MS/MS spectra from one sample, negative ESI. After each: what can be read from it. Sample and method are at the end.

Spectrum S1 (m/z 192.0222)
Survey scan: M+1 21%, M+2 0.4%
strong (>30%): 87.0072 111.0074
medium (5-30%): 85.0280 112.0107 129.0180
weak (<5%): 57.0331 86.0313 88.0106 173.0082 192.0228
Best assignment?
[M-H]- of C6H8O7, probably Citric acid, O=C(O)CC(O)(CC(=O)O)C(=O)O. The selected precursor is its M+1 isotope peak. Eluted at 72 s. CE 30.

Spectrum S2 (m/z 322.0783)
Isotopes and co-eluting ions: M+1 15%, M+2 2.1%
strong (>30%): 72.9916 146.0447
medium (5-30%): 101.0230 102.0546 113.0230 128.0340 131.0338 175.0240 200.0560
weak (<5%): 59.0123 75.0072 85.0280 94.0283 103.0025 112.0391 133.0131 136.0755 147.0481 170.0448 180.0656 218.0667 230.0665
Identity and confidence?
Ion C11H16NO10-, likely [M+HCOO]- of C10H15NO8; structure open. Another ion of the same compound would help confirm this. Eluted at 72 s. CE 30.
Peak assignments: 59.0123 C2H3O2-; 72.9916 C2HO3-; 101.0230 C4H5O3-; 102.0546 C4H8NO2-; 113.0230 C5H5O3-; 128.0340 C5H6NO3-; 131.0338 C5H7O4-; 146.0447 C5H8NO4-; 175.0240 C6H7O6-; 200.0560 C8H10NO5-; 218.0667 C8H12NO6-

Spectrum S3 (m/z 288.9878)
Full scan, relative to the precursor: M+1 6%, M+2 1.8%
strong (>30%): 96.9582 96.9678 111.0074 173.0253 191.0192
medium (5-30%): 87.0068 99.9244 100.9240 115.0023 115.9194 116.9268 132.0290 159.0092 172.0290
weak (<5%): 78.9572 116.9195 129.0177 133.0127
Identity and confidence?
By mass alone: 115.0023 C4H3O4-, 87.0068 C3H3O3-. Formula: undetermined. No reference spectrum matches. Eluted at 72 s. CE 30.

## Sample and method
Species: Mus musculus
Mass spectrometer: Thermo Q Exactive Orbitrap
Strain: C57BL/6
Method: negative mode
Treatment: unilateral ischemia-reperfusion (UIR)
Material: kidney
Time: day 21 after surgery
Dataset: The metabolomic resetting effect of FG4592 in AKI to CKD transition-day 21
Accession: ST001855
